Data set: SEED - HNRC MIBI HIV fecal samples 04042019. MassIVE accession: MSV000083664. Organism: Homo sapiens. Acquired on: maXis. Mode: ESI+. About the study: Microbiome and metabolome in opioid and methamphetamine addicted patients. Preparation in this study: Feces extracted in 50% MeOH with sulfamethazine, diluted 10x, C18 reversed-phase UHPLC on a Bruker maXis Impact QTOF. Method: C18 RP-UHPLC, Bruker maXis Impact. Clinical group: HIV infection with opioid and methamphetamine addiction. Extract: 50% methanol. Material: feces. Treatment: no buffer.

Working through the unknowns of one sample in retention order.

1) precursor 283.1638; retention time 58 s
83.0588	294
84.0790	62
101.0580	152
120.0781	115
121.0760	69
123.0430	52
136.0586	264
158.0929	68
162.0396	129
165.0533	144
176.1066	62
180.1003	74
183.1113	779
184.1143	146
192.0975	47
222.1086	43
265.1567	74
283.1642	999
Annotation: Formula candidates: C14H23N2O4+ 0.85. Top candidate: [M+H]+ of C14H22N2O4. Under C14H23N2O4+: assigned ions: 222.1086 C12H16NO3+, 183.1113 C9H15N2O2+, 180.1003 C10H14NO2+, 176.1066 C11H14NO+, 165.0533 C9H9O3+, 136.0586 C4H10NO4+, 123.0430 C7H7O2+, 121.0760 C7H9N2+, 120.0781 C8H10N+, 101.0580 C5H9O2+, 84.0790 C5H10N+, 83.0588 C4H7N2+.

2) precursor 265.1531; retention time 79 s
103.0524	108	C8H7+
120.0790	999	C8H10N+
121.0823	108
Annotation: C14H21N2O3+; most likely C14H20N2O3 as [M+H]+. No structure assigned. (p = 0.72).
Chance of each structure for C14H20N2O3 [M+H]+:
  Phenylalanylvaline, CC(C)C(NC(=O)C(N)Cc1ccccc1)C(=O)O (46%)
  CC(C)(C)OC(=O)NC(Cc1ccccc1)C(N)=O (6%)
  Phenamide, CC(C)(N)CC(=O)NC(Cc1ccccc1)C(=O)O (4%)
  other (44%)

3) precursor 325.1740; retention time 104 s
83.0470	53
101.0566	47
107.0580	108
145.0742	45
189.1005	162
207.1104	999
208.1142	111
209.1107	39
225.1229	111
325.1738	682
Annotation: Formula candidates: C16H25N2O5+ 0.42.

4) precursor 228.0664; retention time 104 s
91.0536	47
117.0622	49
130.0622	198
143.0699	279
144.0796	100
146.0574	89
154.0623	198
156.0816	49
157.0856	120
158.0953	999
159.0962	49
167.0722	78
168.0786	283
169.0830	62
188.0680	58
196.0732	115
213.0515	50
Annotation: Unassigned.

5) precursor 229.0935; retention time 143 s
115.0517	124	C9H7+
129.0676	35
141.0204	158
147.0367	40
159.0295	35
177.0399	106
182.0840	48
183.0891	999	C12H11N2+
184.0936	114
229.0909	74
Annotation: [M+H]+ of C13H12N2O2; best candidate, uncertain: CC1=NC(C(=O)O)Cc2c1[nH]c1ccccc21. (p = 0.59).
Chance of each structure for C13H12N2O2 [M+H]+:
  CC1=NC(C(=O)O)Cc2c1[nH]c1ccccc21 (59%)
  other (41%)

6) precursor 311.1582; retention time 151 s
83.0483	28	C5H7O+
101.0569	44
112.0373	99	C5H6NO2+
132.0797	26	C9H10N+
147.0913	35	C9H11N2+
149.0686	31	C8H9N2O+
175.0833	26	C10H11N2O+
178.0843	22	C10H12NO2+
193.0955	291	C10H13N2O2+
194.0987	25
209.1267	85	C11H17N2O2+
211.1061	274	C10H15N2O3+
212.1084	57
236.0916	45
293.1486	118	C15H21N2O4+
294.1523	22
309.1781	76
311.1591	999	precursor
Annotation: Ion formula probably C15H23N2O5+. (p = 0.59)

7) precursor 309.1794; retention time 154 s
83.0476	38	C5H7O+
84.0814	22
101.0585	93	C5H9O2+
109.0747	84	C6H9N2+
132.0783	24
133.0764	23
135.0865	24
147.0888	165	C9H11N2+
149.1049	22
176.0563	22
177.0203	22
191.1161	23
193.0949	38	C10H13N2O2+
206.0639	20
209.1267	837	C11H17N2O2+
210.1306	99
263.1758	33
309.1787	999	precursor
Annotation: Ion formula probably C16H25N2O4+. (p = 0.64)

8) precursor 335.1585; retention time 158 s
83.0467	64	C5H7O+
110.0691	71
114.0657	38
120.0776	134
123.0992	42
129.0983	68
130.0630	46	C9H8N+
135.0538	122	C7H7N2O+
136.0735	70	C8H10NO+
185.1038	47	C12H13N2+
189.1021	61	C11H13N2O+
207.1234	50
217.0944	53	C12H13N2O2+
235.1054	678	C12H15N2O3+
236.1105	160
316.1150	35
335.1588	999	precursor
Annotation: C17H23N2O5+; most likely C17H22N2O5 as [M+H]+. No structure assigned. A better scan would help confirm this. (p = 0.77)

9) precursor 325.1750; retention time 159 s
84.0796	28	C5H10N+
101.0572	59	C5H9O2+
120.0775	30
124.0627	30
125.0699	44	C6H9N2O+
126.0528	93	C6H8NO2+
129.1009	31	C6H13N2O+
130.0835	24	C6H12NO2+
151.0825	36
163.0847	73	C9H11N2O+
181.0975	53	C14H13+
189.1039	33
207.1100	217	C11H15N2O2+
208.1180	30
225.1218	365	C11H17N2O3+
307.1667	58
308.1652	22
325.1748	999	precursor
Annotation: Ion formula probably C16H25N2O5+. A better scan would help confirm this. (p = 0.70)

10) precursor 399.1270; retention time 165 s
98.0967	62	C6H12N+
120.0771	75
124.0737	85	C7H10NO+
126.0907	74	C7H12NO+
129.0996	89	C6H13N2O+
136.0707	85
183.1091	82
199.0829	61
203.0861	86
208.1000	62
209.0904	75
279.0841	194
336.1554	64
356.1224	144
381.1321	82
382.0985	83	C17H17N3NaO6+
397.1674	70
399.1243	999	precursor
Annotation: [M+Na]+ of C17H20N4O6; best candidate, uncertain: Riboflavin, Cc1cc2nc3c(=O)[nH]c(=O)nc-3n(CC(O)C(O)C(O)CO)c2cc1C. Class: Pteridines and derivatives. A better scan would help confirm this. (p = 0.56).
Chance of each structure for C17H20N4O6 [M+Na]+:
  Riboflavin, Cc1cc2nc3c(=O)[nH]c(=O)nc-3n(CC(O)C(O)C(O)CO)c2cc1C (56%)
  Cc1cc2nc(-c3nnco3)c(=O)n(CC(O)C(O)C(O)CO)c2cc1C (10%)
  Cc1cc(CC(O)C(O)C(O)CO)c2nc3[nH]c(=O)[nH]c(=O)c3nc2c1C (7%)
  Cc1cc2nc3c(=O)[nH]c(=O)[nH]c3nc2cc1CCC(O)C(O)C(O)CO (3%)
  other (24%)

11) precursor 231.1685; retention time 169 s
69.0681	106	C5H9+
70.0712	43
86.0947	999	C5H12N+
91.0514	58
119.0579	45	C7H7N2+
119.0859	48	C9H11+
121.0641	103	C8H9O+
130.0647	50
175.0355	52
213.0545	41
Annotation: C11H23N2O3+; most likely C11H22N2O3 as [M+H]+. No structure assigned. A better scan would help confirm this. (p = 0.85)

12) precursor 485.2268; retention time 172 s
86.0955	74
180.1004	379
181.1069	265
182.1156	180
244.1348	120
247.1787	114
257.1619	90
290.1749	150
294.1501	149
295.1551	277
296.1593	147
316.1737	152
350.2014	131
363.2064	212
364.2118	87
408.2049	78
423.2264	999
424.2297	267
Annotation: Low-mass fragments fit 86.0955 C5H12N+.

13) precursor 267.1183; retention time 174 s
101.0228	65	C4H5O3+
103.0527	263	C8H7+
120.0785	999
131.0553	126
131.0856	66	C10H11+
134.0591	54
151.0839	62
166.0840	62
175.1191	54
202.0812	91
226.1169	107
267.1185	213	precursor
Annotation: C12H20NaO5+; most likely C12H20O5 as [M+Na]+. No structure assigned. This ion alone may not settle the call. (p = 0.78)

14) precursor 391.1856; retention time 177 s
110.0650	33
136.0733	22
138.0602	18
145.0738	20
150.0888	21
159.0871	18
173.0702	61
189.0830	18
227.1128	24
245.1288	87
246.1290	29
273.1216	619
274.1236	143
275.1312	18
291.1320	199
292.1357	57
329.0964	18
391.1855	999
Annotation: Formula candidates: C20H27N2O6+ 0.38. Precursor loses C6H10O4 to 245.1288.

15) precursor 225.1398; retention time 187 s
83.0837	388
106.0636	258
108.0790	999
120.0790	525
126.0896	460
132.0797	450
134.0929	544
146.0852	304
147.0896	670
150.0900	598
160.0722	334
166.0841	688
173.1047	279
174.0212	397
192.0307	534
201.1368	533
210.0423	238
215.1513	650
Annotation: Low-mass fragments fit 132.0797 C9H10N+, 83.0837 C6H11+.

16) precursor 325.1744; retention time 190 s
83.0837	454	C6H11+
120.0792	59	C8H10N+
123.0433	37
126.0895	832	C7H12NO+
130.0626	35
136.0732	999	C8H10NO+
137.0587	409	C8H9O2+
138.0620	39
154.0844	65	C8H12NO2+
164.0686	398	C9H10NO2+
165.0527	316	C9H9O3+
181.0965	36
182.0794	415	C9H12NO3+
183.0641	48	C9H11O4+
193.1038	37
200.0906	102	C9H14NO4+
237.0911	34
254.1159	48	C16H16NO2+
Annotation: Ion formula probably C16H25N2O5+. (p = 0.58)

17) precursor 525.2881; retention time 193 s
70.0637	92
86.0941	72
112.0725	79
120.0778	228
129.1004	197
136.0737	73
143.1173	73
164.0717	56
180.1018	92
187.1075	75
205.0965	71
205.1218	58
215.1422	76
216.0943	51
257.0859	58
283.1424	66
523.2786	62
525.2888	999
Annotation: Low-mass fragments fit 86.0941 C5H12N+, 70.0637 C4H8N+. Commonly read as 86.0941 (leucine or isoleucine immonium), 70.0637 (proline immonium), though other structures fit.

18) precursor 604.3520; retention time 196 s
70.0646	537
84.0793	999
120.0816	505
126.0906	628
133.0829	666	C6H13O3+
136.0736	967
171.1118	537
187.1442	709
212.1018	462
216.1353	473	C14H18NO+
217.0916	505
229.1537	838
250.1171	553
251.1036	505	C17H15O2+
286.1339	553
291.1611	457
544.1735	521
602.2744	548
Annotation: Ion formula C26H54NO14+; adduct and structure open. A better scan would help confirm this. (p = 0.95)

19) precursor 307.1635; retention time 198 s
108.0795	25
110.0910	21
120.0786	74	C8H10N+
121.0866	99
126.0891	44	C7H12NO+
130.0638	24
134.0880	21
136.0733	152	C8H10NO+
136.1089	51
138.0898	175	C8H12NO+
162.0922	44
164.0691	258	C9H10NO2+
170.0590	20
174.0554	19
180.0998	999	C10H14NO2+
181.1026	146
189.1024	31
Annotation: Ion formula C16H23N2O4+; adduct and structure open. A better scan would help confirm this. (p = 0.97)

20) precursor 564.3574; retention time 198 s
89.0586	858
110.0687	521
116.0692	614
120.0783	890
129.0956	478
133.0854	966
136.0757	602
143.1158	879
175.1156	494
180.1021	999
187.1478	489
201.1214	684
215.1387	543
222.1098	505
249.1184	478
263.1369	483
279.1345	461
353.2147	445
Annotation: Ion formula C24H54NO13+; adduct and structure open. A better scan would help confirm this.

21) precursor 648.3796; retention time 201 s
86.0951	329
87.0434	471	C4H7O2+
91.0532	370	C7H7+
120.0803	394
126.0886	414
129.1011	621
133.0831	638	C6H13O3+
136.0737	999
155.0718	349
180.0993	901	C10H14NO2+
199.1046	333
229.1545	361	C16H21O+
303.1663	337
345.1288	345	C19H21O6+
347.1525	605	C12H27O11+
349.1160	426
361.1491	341
631.3461	520	C28H55O15+
Annotation: Ion formula C28H58NO15+; adduct and structure open. A better scan would help confirm this. (p = 0.92)

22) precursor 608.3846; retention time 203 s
84.0438	533
86.0952	616
89.0586	362	C4H9O2+
110.0684	662
116.0698	354
126.0884	524
129.1012	961
133.0834	837	C6H13O3+
164.0706	545	C9H10NO2+
166.0828	404	C9H12NO2+
180.1020	895
182.0784	999	C9H12NO3+
291.1708	362	C21H23O+
331.1571	537	C12H27O10+
347.1671	408
369.1371	370
391.1919	362
592.3870	379
Annotation: Ion formula C26H58NO14+; adduct and structure open. A better scan would help confirm this. (p = 0.95)

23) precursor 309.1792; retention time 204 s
83.0843	365	C6H11+
107.0474	255	C7H7O+
124.0729	127	C7H10NO+
126.0895	999	C7H12NO+
127.0924	88
136.0739	172	C8H10NO+
138.0898	540	C8H12NO+
164.0693	243	C9H10NO2+
166.0844	880	C9H12NO2+
180.0995	77	C10H14NO2+
209.1276	72	C11H17N2O2+
219.0773	84
237.0904	69
247.0728	702
248.0777	76
263.1728	77	C15H23N2O2+
265.0834	104
291.1686	336	C16H23N2O3+
Annotation: Ion formula probably C16H25N2O4+. A better scan would help confirm this. (p = 0.85)

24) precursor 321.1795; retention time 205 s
105.0680	38
108.0795	40
120.0808	33
122.0972	25
124.0751	30
126.0898	138	C7H12NO+
132.0782	51	C9H10N+
136.0742	199	C8H10NO+
137.0737	27
150.0904	82	C9H12NO+
164.0682	227	C9H10NO2+
178.0847	180	C10H12NO2+
180.0991	81	C10H14NO2+
182.0795	45	C9H12NO3+
196.0954	999	C10H14NO3+
197.0971	129
276.1588	49	C16H22NO3+
321.1806	193	precursor
Annotation: Ion formula probably C17H25N2O4+. A better scan would help confirm this. (p = 0.77)

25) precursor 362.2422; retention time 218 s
122.0950	21
126.0893	42	C7H12NO+
148.1107	31
160.1100	220	C11H14N+
161.1136	23
168.0985	27
174.1249	21
182.1161	47	C10H16NO2+
194.1160	94	C11H16NO2+
202.1218	26
206.1147	28
208.1312	32
220.1318	999	C13H18NO2+
221.1349	161
237.1571	74	C13H21N2O2+
285.1921	57	C18H25N2O+
345.2152	67	C20H29N2O3+
362.2439	31	precursor
Annotation: C20H32N3O3+; most likely C20H31N3O3 as [M+H]+. No structure assigned. A better scan would help confirm this. (p = 0.71)
